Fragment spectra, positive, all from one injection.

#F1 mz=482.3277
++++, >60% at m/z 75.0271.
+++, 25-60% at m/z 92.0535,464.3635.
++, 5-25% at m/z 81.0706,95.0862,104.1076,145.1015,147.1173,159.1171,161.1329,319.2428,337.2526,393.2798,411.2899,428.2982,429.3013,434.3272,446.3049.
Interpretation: Tentative composition C27H48NO4S+. This scan alone may not settle the call. tR 412 s.
Chance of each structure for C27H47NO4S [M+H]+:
- CSCCNC(=O)CCC(C)C1CCC2C3C(O)CC4CC(O)CCC4(C)C3CC(O)C12C 28%
- CSCCNC(=O)CCC(C)C1CCC2C3C(O)C(O)C4CC(O)CCC4(C)C3CCC12C 9%
- not listed 63%
Peak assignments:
- 75.0271 = C3H7S+
- 81.0706 = C6H9+
- 92.0535 = C3H10NS+
- 95.0862 = C7H11+
- 104.1076 = C5H14NO+
- 145.1015 = C11H13+
- 147.1173 = C11H15+
- 159.1171 = C12H15+
- 161.1329 = C12H17+
- 319.2428 = C24H31+
- 337.2526 = C24H33O+
- 428.2982 = C27H42NOS+ (3 H2O lost)
- 434.3272 = C26H44NO4+ (CH4S lost)

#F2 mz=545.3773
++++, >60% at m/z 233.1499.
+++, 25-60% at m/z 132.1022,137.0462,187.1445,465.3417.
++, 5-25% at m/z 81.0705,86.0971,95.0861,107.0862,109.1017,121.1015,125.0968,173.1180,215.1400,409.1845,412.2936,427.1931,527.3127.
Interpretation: Likely formula C28H52N2O8 ([M+H]+, ion C28H53N2O8+). Class: Carboxylic acids and derivatives. This scan alone may not settle the call. tR 417 s.
Peak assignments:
- 81.0705 = C6H9+
- 86.0971 = C5H12N+
- 95.0861 = C7H11+
- 107.0862 = C8H11+
- 109.1017 = C8H13+
- 121.1015 = C9H13+
- 125.0968 = C8H13O+
- 132.1022 = C6H14NO2+
- 173.1180 = C9H17O3+
- 187.1445 = C9H19N2O2+
- 215.1400 = C10H19N2O3+
- 233.1499 = C10H21N2O4+
- 465.3417 = C24H49O8+ (C4H4N2 lost)

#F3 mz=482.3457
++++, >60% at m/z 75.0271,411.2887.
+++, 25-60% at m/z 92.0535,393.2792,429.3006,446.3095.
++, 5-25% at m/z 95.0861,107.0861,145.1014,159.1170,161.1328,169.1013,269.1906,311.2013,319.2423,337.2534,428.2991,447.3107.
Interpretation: Likely formula C27H44O6 ([M+NH4]+, ion C27H48NO6+). Class: Steroids and steroid derivatives. This scan alone may not settle the call. tR 418 s.
Peak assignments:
- 95.0861 = C7H11+
- 107.0861 = C8H11+
- 145.1014 = C11H13+
- 159.1170 = C12H15+
- 161.1328 = C12H17+
- 169.1013 = C13H13+
- 319.2423 = C24H31+
- 337.2534 = C24H33O+
- 393.2792 = C27H37O2+ (H11NO4 lost)
- 411.2887 = C27H39O3+ (H9NO3 lost)
- 429.3006 = C27H41O4+ (2 H2O + NH3 lost)

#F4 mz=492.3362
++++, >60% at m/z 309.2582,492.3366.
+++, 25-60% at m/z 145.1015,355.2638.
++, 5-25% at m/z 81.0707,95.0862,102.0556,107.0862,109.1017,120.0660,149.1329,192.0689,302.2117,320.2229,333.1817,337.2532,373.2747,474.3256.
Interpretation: Precursor loses H2O to 474.3256. Small ions: 149.1329 C11H17+, 145.1015 C11H13+, 120.0660 C4H10NO3+, 109.1017 C8H13+, 107.0862 C8H11+, 102.0556 C4H8NO2+, 95.0862 C7H11+, 81.0707 C6H9+. No confident formula. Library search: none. tR 419 s.

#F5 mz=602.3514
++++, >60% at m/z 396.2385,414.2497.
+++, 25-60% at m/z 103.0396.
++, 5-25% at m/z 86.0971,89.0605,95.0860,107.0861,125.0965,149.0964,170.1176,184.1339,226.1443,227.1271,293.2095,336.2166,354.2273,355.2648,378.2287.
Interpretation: Tentative composition C30H52NO11+. tR 421 s.
Peak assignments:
- 86.0971 = C5H12N+
- 89.0605 = C4H9O2+
- 95.0860 = C7H11+
- 103.0396 = C4H7O3+
- 107.0861 = C8H11+
- 125.0965 = C8H13O+
- 149.0964 = C10H13O+
- 170.1176 = C9H16NO2+
- 184.1339 = C10H18NO2+
- 226.1443 = C12H20NO3+
- 336.2166 = C19H30NO4+
- 354.2273 = C19H32NO5+
- 378.2287 = C21H32NO5+
- 396.2385 = C21H34NO6+
- 414.2497 = C21H36NO7+

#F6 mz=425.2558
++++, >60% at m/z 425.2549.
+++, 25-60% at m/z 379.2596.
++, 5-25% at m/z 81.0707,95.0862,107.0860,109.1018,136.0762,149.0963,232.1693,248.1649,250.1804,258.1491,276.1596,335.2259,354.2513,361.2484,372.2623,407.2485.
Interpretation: Small ions: 136.0762 C8H10NO+, 109.1018 C8H13+, 107.0860 C8H11+, 95.0862 C7H11+, 81.0707 C6H9+. Often a marker: 136.0762 (tyrosine immonium); isomers are possible. No confident formula. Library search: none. tR 423 s.

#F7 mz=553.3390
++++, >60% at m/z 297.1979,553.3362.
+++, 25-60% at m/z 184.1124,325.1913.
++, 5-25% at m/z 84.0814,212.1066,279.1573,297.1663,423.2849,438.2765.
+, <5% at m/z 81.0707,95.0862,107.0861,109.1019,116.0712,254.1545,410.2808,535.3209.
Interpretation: Small ions: 84.0814 C5H10N+, 81.0707 C6H9+. No confident formula. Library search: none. tR 426 s.

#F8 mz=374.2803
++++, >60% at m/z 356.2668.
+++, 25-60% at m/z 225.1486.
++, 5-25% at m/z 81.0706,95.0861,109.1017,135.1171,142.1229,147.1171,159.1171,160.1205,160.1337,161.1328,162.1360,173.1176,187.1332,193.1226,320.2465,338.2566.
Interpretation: Small ions: 161.1328 C12H17+, 160.1337 C8H18NO2+, 159.1171 C12H15+, 147.1171 C11H15+, 135.1171 C10H15+, 109.1017 C8H13+, 95.0861 C7H11+, 81.0706 C6H9+. No confident formula. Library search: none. tR 428 s.

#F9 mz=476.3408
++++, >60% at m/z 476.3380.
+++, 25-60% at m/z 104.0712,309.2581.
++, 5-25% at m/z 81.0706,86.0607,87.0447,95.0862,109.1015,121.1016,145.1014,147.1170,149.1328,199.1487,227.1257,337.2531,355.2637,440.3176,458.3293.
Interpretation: Precursor loses H2O to 458.3293. Small ions: 149.1328 C11H17+, 147.1170 C11H15+, 145.1014 C11H13+, 121.1016 C9H13+, 109.1015 C8H13+, 104.0712 C4H10NO2+, 95.0862 C7H11+, 87.0447 C4H7O2+, 86.0607 C4H8NO+, 81.0706 C6H9+. No confident formula. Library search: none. tR 436 s.

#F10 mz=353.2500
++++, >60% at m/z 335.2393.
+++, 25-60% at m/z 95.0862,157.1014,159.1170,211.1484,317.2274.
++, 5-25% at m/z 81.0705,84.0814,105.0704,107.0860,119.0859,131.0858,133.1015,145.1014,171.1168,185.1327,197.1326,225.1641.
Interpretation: Precursor loses H2O to 335.2393. Small ions: 145.1014 C11H13+, 133.1015 C10H13+, 131.0858 C10H11+, 119.0859 C9H11+, 107.0860 C8H11+, 105.0704 C8H9+, 95.0862 C7H11+, 84.0814 C5H10N+, 81.0705 C6H9+. Often a marker: 84.0814 (lysine or pipecolate immonium); isomers are possible. No confident formula. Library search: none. tR 436 s.

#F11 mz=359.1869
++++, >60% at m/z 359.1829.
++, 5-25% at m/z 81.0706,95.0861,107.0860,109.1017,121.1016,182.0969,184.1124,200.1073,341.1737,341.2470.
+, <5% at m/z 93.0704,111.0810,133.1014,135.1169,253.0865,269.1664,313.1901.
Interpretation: Small ions: 135.1169 C10H15+, 133.1014 C10H13+, 121.1016 C9H13+, 111.0810 C7H11O+, 109.1017 C8H13+, 107.0860 C8H11+, 95.0861 C7H11+, 93.0704 C7H9+, 81.0706 C6H9+. No confident formula. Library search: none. tR 437 s.

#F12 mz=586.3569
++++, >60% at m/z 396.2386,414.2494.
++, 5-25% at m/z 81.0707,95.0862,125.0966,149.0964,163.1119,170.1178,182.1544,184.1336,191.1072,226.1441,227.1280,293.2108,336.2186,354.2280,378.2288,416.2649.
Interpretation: Small ions: 125.0966 C8H13O+, 95.0862 C7H11+, 81.0707 C6H9+. Ranked ion formulas (unconfirmed): C30H52NO10+, score 0.22; C34H52NO5S+, score 0.18. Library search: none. tR 448 s.

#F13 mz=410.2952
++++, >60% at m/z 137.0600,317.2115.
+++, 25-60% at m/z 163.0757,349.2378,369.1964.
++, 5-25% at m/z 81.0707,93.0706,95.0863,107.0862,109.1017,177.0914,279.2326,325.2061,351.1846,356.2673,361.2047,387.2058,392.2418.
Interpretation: Small ions: 109.1017 C8H13+, 107.0862 C8H11+, 95.0863 C7H11+, 93.0706 C7H9+, 81.0707 C6H9+. No confident formula. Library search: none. tR 450 s.

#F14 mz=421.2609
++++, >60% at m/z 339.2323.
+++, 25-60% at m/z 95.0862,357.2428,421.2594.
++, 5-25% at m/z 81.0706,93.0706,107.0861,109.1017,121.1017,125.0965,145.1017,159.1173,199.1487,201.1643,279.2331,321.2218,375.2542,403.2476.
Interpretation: Likely formula C24H36O6 ([M+H]+, ion C24H37O6+). Class: Steroids and steroid derivatives. tR 453 s.
Peak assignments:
- 81.0706 = C6H9+
- 93.0706 = C7H9+
- 95.0862 = C7H11+
- 107.0861 = C8H11+
- 109.1017 = C8H13+
- 121.1017 = C9H13+
- 125.0965 = C8H13O+
- 145.1017 = C11H13+
- 159.1173 = C12H15+
- 199.1487 = C15H19+
- 201.1643 = C15H21+
- 279.2331 = C18H31O2+
- 321.2218 = C23H29O+
- 339.2323 = C23H31O2+ (CH6O4 lost)
- 357.2428 = C23H33O3+ (CH2O2 + H2O lost)
- 375.2542 = C23H35O4+ (CH2O2 lost)
- 403.2476 = C24H35O5+ (H2O lost)
- 421.2594 = precursor

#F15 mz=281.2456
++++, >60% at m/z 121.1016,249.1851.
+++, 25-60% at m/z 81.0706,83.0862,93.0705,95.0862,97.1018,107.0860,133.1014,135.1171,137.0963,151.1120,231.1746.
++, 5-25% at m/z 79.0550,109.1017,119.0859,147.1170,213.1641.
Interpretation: Small ions: 81.0706 C6H9+, 79.0550 C6H7+. No confident formula. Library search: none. tR 462 s.

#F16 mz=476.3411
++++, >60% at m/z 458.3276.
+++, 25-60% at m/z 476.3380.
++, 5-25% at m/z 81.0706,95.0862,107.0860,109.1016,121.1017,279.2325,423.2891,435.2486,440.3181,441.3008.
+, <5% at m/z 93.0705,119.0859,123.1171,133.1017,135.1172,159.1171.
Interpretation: Small ions: 121.1017 C9H13+, 109.1016 C8H13+, 107.0860 C8H11+, 95.0862 C7H11+, 81.0706 C6H9+. No confident formula. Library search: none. tR 463 s.

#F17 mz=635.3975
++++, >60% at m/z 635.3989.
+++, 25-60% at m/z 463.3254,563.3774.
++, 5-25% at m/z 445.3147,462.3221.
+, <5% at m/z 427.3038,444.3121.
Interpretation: Likely formula C30H60O12 ([M+Na]+, ion C30H60NaO12+). Another ion of the same compound would help confirm this. tR 464 s.
Peak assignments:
- 463.3254 = C24H47O8+
- 635.3989 = precursor

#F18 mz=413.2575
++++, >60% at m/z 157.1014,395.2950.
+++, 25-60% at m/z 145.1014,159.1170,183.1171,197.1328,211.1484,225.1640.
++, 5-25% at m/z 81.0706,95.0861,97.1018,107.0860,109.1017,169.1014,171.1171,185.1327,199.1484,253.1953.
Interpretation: Small ions: 171.1171 C13H15+, 169.1014 C13H13+, 159.1170 C12H15+, 157.1014 C12H13+, 145.1014 C11H13+, 109.1017 C8H13+, 107.0860 C8H11+, 97.1018 C7H13+, 95.0861 C7H11+, 81.0706 C6H9+. No confident formula. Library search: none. tR 466 s.

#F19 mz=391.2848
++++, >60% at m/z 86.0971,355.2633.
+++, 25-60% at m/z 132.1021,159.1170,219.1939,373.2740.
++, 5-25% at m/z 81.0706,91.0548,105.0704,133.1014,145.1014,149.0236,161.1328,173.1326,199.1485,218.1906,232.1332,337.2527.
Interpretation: Precursor loses H2O to 373.2740, 2 H2O to 355.2633, 3 H2O to 337.2527. Small ions: 173.1326 C13H17+, 161.1328 C12H17+, 159.1170 C12H15+, 145.1014 C11H13+, 133.1014 C10H13+, 105.0704 C8H9+, 91.0548 C7H7+, 86.0971 C5H12N+, 81.0706 C6H9+. Often a marker: 86.0971 (leucine or isoleucine immonium); isomers are possible. No confident formula. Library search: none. tR 472 s.

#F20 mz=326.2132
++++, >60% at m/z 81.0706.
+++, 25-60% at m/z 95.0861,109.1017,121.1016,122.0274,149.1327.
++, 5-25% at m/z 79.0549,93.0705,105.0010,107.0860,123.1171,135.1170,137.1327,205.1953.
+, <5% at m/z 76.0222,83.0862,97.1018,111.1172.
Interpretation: Likely S-farnesylcysteine, CC(C)=CCCC(C)=CCCC(C)=CCSCC(N)C(=O)O (C18H31NO2S, [M+H]+). Class: Prenol lipids. tR 472 s.
Chance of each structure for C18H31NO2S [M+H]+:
- S-farnesylcysteine, CC(C)=CCCC(C)=CCCC(C)=CCSCC(N)C(=O)O 70%
- CC(C)=CCCC(C)=CCCC(C)=CCNC(CS)C(=O)O 8%
- not listed 22%
Peak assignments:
- 76.0222 = C2H6NS+
- 79.0549 = C6H7+
- 81.0706 = C6H9+
- 83.0862 = C6H11+ (piece *CCC=C(C)C)
- 93.0705 = C7H9+
- 95.0861 = C7H11+
- 97.1018 = C7H13+
- 105.0010 = C3H5O2S+
- 107.0860 = C8H11+
- 109.1017 = C8H13+
- 111.1172 = C8H15+
- 121.1016 = C9H13+
- 122.0274 = C3H8NO2S+
- 123.1171 = C9H15+ (piece *C=C(C)CCC=C(C)C)
- 135.1170 = C10H15+
- 137.1327 = C10H17+ (piece *CC=C(C)CCC=C(C)C)
- 149.1327 = C11H17+
- 205.1953 = C15H25+ (piece *CC=C(C)CCC=C(C)CCC=C(C)C)

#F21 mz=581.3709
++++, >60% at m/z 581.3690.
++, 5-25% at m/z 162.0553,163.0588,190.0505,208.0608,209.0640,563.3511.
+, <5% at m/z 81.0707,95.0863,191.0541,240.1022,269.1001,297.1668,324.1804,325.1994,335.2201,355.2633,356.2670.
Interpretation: Small ions: 95.0863 C7H11+, 81.0707 C6H9+. No confident formula. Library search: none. tR 475 s.

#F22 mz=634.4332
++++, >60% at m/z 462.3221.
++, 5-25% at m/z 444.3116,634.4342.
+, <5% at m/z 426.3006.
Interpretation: Ranked ion formulas (unconfirmed): C36H60NO8+, score 0.66. Under C36H60NO8+: fragment formulas: 462.3221 C27H44NO5+, 444.3116 C27H42NO4+. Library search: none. tR 475 s.

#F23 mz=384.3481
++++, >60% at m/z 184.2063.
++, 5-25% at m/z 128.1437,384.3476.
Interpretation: Tentative composition C23H46NO3+. tR 477 s.
Peak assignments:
- 128.1437 = C8H18N+
- 184.2063 = C12H26N+
- 384.3476 = precursor

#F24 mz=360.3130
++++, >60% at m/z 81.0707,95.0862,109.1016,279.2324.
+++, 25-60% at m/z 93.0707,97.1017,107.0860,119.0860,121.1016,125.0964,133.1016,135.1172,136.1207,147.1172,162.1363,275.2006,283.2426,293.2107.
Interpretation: Likely formula C20H38O4 ([M+NH4]+, ion C20H42NO4+). This scan alone may not settle the call. tR 478 s.
Peak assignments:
- 81.0707 = C6H9+
- 93.0707 = C7H9+
- 95.0862 = C7H11+
- 97.1017 = C7H13+
- 107.0860 = C8H11+
- 109.1016 = C8H13+
- 119.0860 = C9H11+
- 121.1016 = C9H13+
- 125.0964 = C8H13O+
- 133.1016 = C10H13+
- 135.1172 = C10H15+
- 147.1172 = C11H15+
- 279.2324 = C18H31O2+ (C2H11NO2 lost)

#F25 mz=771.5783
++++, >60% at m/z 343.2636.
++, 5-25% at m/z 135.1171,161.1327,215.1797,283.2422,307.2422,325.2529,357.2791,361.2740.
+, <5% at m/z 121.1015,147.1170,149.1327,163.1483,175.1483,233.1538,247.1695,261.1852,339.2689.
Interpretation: Small ions: 161.1327 C12H17+, 135.1171 C10H15+. No confident formula. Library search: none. tR 480 s.

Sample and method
Species: Mus musculus
MS platform: Q Exactive
Study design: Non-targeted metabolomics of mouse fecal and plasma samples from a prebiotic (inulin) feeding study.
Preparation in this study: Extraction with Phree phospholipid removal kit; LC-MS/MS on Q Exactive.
Run details: treatment: inulin prebiotic; extract: Phree phospholipid removal kit; material: feces
Project: Plasma and Fecal Samples
